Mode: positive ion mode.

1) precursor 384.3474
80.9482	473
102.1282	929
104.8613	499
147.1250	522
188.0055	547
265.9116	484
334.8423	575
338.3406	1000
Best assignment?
The ion is C23H46NO3+. This scan alone may not settle the call. Observed at 19.3 min. Energy setting: 25.

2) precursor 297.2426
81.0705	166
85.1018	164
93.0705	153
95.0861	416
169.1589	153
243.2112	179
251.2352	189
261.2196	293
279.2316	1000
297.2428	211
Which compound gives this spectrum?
The ion is C18H33O3+. Observed at 19.2 min. Energy setting: 25.
Peak formulas, by exact mass: 81.0705 = C6H9+; 85.1018 = C6H13+; 93.0705 = C7H9+; 95.0861 = C7H11+; 169.1589 = C11H21O+; 243.2112 = C18H27+; 297.2428 = C18H33O3+ (precursor)

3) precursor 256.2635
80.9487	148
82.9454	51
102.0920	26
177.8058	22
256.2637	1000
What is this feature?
The ion is C16H34NO+. This ion alone may not settle the call. Observed at 19.7 min. Energy setting: 25.

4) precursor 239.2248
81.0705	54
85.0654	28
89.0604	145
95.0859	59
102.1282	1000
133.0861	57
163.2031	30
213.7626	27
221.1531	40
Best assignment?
Low-mass fragments fit 102.1282 C6H16N+. The spectrum may be mixed. Observed at 19.4 min. Energy setting: 25.

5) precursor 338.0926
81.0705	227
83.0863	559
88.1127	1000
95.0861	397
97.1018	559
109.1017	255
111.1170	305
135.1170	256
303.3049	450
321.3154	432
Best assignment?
Low-mass fragments fit 135.1170 C10H15+, 111.1170 C8H15+, 109.1017 C8H13+, 97.1018 C7H13+, 95.0861 C7H11+, 88.1127 C5H14N+, 83.0863 C6H11+, 81.0705 C6H9+. The spectrum may be mixed. Observed at 19.6 min. Energy setting: 25.

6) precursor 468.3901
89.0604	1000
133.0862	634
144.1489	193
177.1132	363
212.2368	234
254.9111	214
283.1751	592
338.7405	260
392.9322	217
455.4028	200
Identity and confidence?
Tentative composition C24H54NO7+. This scan alone may not settle the call. Observed at 19.2 min. Energy setting: 25.

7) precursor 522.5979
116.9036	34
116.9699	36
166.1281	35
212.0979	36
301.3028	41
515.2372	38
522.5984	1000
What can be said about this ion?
Tentative composition C36H76N+. Observed at 19.2 min. Energy setting: 25.

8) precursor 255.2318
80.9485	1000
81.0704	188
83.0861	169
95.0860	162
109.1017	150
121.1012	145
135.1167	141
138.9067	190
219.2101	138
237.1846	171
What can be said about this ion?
The ion is C16H31O2+. The spectrum may be mixed. Observed at 19.2 min. Energy setting: 25.

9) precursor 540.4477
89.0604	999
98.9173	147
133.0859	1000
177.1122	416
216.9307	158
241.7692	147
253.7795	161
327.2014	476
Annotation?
[M+NH4]+ of C28H58O8; a weak lead is CCCCCCCCCCCCCCOCCOCCOCCOCCOCCOCCOCCO or something close to it. Likely class: Organooxygen compounds. Observed at 19.8 min. Energy setting: 25.
Ranked candidates for C28H58O8 [M+NH4]+: CCCCCCCCCCCCCCOCCOCCOCCOCCOCCOCCOCCO, p=0.59; not listed, p=0.41

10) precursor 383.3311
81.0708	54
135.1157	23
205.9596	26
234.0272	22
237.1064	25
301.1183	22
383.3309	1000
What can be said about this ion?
Tentative composition C27H43O+. Observed at 20.0 min. Energy setting: 25.

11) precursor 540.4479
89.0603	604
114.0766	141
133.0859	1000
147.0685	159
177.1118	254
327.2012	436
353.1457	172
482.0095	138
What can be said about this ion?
[M+NH4]+ of C28H58O8; a weak lead is CCCCCCCCCCCCCCOCCOCCOCCOCCOCCOCCOCCO or something close to it. Likely class: Organooxygen compounds. Observed at 19.3 min. Energy setting: 25.
Ranked candidates for C28H58O8 [M+NH4]+: CCCCCCCCCCCCCCOCCOCCOCCOCCOCCOCCOCCO, p=0.58; not listed, p=0.42

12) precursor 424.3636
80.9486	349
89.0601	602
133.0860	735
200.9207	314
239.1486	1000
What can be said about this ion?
Tentative composition C22H50NO6+. Observed at 19.2 min. Energy setting: 25.

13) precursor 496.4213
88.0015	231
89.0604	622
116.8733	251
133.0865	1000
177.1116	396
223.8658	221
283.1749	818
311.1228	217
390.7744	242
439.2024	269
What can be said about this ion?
Tentative composition C26H58NO7+. This scan alone may not settle the call. Observed at 19.1 min. Energy setting: 25.

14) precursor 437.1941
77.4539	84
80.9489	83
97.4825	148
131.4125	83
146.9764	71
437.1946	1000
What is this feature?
Tentative composition C24H30NaO6+. This ion alone may not settle the call. Observed at 19.7 min. Energy setting: 25.

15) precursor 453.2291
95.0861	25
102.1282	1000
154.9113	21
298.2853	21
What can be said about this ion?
Low-mass fragments fit 102.1282 C6H16N+. Tentative formulas, best first: C28H29N4O2+ (73% of fragment height). Observed at 19.3 min. Energy setting: 25.

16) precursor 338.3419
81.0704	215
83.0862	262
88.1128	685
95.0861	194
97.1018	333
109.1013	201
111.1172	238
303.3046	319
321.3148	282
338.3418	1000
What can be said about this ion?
Likely formula C22H43NO ([M+H]+, ion C22H44NO+). Likely class: Fatty Acyls. Observed at 19.6 min. Energy setting: 25.
Peak formulas, by exact mass: 81.0704 = C6H9+; 83.0862 = C6H11+; 88.1128 = C5H14N+; 95.0861 = C7H11+; 97.1018 = C7H13+; 109.1013 = C8H13+; 111.1172 = C8H15+; 338.3418 = C22H44NO+ (precursor)

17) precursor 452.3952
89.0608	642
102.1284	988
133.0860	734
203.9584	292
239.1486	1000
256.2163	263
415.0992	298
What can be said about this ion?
Tentative composition C24H54NO6+. Observed at 19.9 min. Energy setting: 25.

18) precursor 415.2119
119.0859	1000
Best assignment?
Tentative composition C24H31O6+. Observed at 19.1 min. Energy setting: 25.
Ranked candidates: Schizandrin, COc1cc2c(c(OC)c1OC)-c1c(cc(OC)c(OC)c1OC)CC(C)(O)C(C)C2 as [M+H-H2O]+, p=0.47; Dimethyldibenzylidene sorbitol, Cc1ccc(C2OC3COC(c4ccc(C)c(C)c4)OC3C(C(O)CO)O2)cc1C as [M+H]+, p=0.04; not listed, p=0.49
Peak formulas, by exact mass: 119.0859 = C9H11+

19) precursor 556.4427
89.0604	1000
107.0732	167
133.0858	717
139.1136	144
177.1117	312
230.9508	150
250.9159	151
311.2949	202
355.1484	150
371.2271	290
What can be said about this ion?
[M+NH4]+ of C28H58O9; a weak lead is Octaethylene glycol monododecyl ether, CCCCCCCCCCCCOCCOCCOCCOCCOCCOCCOCCOCCO or something close to it. Likely class: Organooxygen compounds. This scan alone may not settle the call. Observed at 19.8 min. Energy setting: 25.
Ranked candidates for C28H58O9 [M+NH4]+: Octaethylene glycol monododecyl ether, CCCCCCCCCCCCOCCOCCOCCOCCOCCOCCOCCOCCO, p=0.66; not listed, p=0.34
Peak formulas, by exact mass: 89.0604 = C4H9O2+; 133.0858 = C6H13O3+

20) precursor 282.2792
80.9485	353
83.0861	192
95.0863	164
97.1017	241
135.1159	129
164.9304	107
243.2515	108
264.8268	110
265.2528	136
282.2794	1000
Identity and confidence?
The ion is C18H36NO+. Observed at 19.7 min. Energy setting: 25.

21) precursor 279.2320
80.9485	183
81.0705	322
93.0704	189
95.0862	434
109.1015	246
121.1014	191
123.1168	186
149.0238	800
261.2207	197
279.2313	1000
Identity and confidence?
Low-mass fragments fit 121.1014 C9H13+, 109.1015 C8H13+, 95.0862 C7H11+, 93.0704 C7H9+, 81.0705 C6H9+. Observed at 20.0 min. Energy setting: 25.

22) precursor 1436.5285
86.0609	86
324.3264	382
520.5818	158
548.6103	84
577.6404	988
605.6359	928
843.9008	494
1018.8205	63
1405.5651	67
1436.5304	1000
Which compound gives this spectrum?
Low-mass fragments fit 86.0609 C4H8NO+. Observed at 19.4 min. Energy setting: 25.

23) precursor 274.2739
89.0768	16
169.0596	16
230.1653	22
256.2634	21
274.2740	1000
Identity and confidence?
Tentative composition C16H36NO2+. Observed at 19.4 min. Energy setting: 25.

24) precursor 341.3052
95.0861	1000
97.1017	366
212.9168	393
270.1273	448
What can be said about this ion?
Tentative composition C21H41O3+. Observed at 19.7 min. Energy setting: 25.
Ranked candidates for C21H40O3 [M+H]+: Glycidyl stearate, CCCCCCCCCCCCCCCCCC(=O)OCC1CO1, p=0.07; methyl 14-oxoicosanoate, CCCCCCC(=O)CCCCCCCCCCCCC(=O)OC, p=0.04; not listed, p=0.89
Peak formulas, by exact mass: 95.0861 = C7H11+; 97.1017 = C7H13+

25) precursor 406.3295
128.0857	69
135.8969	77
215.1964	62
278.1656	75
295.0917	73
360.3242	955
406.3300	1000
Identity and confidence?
Tentative composition C23H45NNaO3+. This scan alone may not settle the call. Observed at 19.6 min. Energy setting: 25.
Ranked candidates for C23H45NO3 [M+Na]+: Serinolamide A, CCCCCCCCCCCCCC=CCCC(=O)N(C)C(CO)COC, p=0.17; 11-(dodecanoylamino)undecanoic acid, CCCCCCCCCCCC(=O)NCCCCCCCCCCC(=O)O, p=0.03; not listed, p=0.80
Peak formulas, by exact mass: 360.3242 = C22H43NNaO+; 406.3300 = C23H45NNaO3+ (precursor)

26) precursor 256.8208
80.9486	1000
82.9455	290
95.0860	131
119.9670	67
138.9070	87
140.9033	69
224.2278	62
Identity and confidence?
Reads as inorganic or metal-containing ion. Observed at 19.9 min. Energy setting: 25.

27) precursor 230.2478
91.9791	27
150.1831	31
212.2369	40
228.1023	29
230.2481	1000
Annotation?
Tentative composition C14H32NO+. Observed at 19.3 min. Energy setting: 25.

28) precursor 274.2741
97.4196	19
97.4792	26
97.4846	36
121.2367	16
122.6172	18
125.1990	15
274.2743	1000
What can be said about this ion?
Tentative composition C16H36NO2+. This scan alone may not settle the call. Observed at 20.0 min. Energy setting: 25.

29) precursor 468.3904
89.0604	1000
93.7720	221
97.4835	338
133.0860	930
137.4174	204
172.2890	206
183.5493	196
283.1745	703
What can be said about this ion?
Likely formula C24H50O7 ([M+NH4]+, ion C24H54NO7+). Observed at 19.6 min. Energy setting: 25.
Ranked candidates for C24H50O7 [M+NH4]+: Hexaethylene glycol monododecyl ether, CCCCCCCCCCCCOCCOCCOCCOCCOCCOCCO, p=0.14; CCCCCCCCCCC(C)OCCOCCOCCOCCOCCOCCO (in silico), p=0.10; CC(C)CC(C)CC(CC(C)C)OCCOCCOCCOCCOCCOCCO, p=0.05; not listed, p=0.71

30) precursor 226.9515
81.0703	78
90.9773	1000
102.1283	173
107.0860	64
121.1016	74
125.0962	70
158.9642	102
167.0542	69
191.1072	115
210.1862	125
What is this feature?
Reads as salt cluster ion (C3HO4F3Na3+). Observed at 19.7 min. Energy setting: 25.

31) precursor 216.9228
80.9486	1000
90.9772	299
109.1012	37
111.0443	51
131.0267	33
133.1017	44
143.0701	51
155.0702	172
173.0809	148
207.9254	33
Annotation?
Reads as salt cluster ion (C2H2O4ClNa4+). Observed at 19.6 min. Energy setting: 25.

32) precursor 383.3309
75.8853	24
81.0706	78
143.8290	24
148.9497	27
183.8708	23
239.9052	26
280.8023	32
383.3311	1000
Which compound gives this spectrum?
Tentative composition C27H43O+. Observed at 19.3 min. Energy setting: 25.

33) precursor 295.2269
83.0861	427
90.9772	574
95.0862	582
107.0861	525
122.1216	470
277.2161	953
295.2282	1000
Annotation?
The ion is C18H31O3+. The spectrum may be mixed. Observed at 19.9 min. Energy setting: 25.

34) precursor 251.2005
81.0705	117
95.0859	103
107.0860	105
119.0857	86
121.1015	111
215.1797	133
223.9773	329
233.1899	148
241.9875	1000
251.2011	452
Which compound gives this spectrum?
The ion is C16H27O2+. Observed at 19.4 min. Energy setting: 25.

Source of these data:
MS platform: Thermo Q Exactive Orbitrap
This injection: method: positive ion mode; run type: pooled QC; material: Renal cancer cells (RCC4); sample source: Renal cancer cells (RCC4) Factor Value[Ion
Title: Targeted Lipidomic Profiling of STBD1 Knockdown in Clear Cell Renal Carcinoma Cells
